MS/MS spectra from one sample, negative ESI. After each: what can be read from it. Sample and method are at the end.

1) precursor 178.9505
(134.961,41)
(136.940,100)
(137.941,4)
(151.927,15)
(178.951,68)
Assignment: Likely inorganic or metal-containing ion. Collision energy 27.5.

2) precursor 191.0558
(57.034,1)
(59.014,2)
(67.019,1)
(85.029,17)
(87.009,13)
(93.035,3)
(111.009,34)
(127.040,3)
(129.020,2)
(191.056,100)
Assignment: Likely Quinic acid, O=C(O)C1(O)CC(O)C(O)C(O)C1 (C7H12O6, [M-H]-). Class: Organooxygen compounds. Collision energy 27.5.
Peaks:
57.034 = C3H5O-
59.014 = C2H3O2- acetate or sugar cross-ring ion
67.019 = C4H3O-
85.029 = C4H5O2-
87.009 = C3H3O3-
93.035 = C6H5O-
111.009 = C5H3O3-
127.040 = C6H7O3-
129.020 = C5H5O4-
191.056 = C7H11O6- precursor
Possible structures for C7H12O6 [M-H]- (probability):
Quinic acid, O=C(O)C1(O)CC(O)C(O)C(O)C1: 81%
something else: 19%

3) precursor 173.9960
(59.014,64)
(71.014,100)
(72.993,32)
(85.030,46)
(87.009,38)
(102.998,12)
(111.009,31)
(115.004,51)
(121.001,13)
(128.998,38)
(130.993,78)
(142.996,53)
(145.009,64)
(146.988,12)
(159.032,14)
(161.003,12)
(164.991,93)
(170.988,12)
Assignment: Fragments with one fitting formula: 111.009 C5H3O3-, 87.009 C3H3O3-, 85.030 C4H5O2-, 72.993 C2HO3-, 71.014 C3H3O2-, 59.014 C2H3O2-. Collision energy 27.5.

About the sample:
Species named by the depositors: Camellia sinensis
Instrument: Q Exactive
Project: Reference metabolome of Camellia sinensis, several tissues, redundant spectra removed
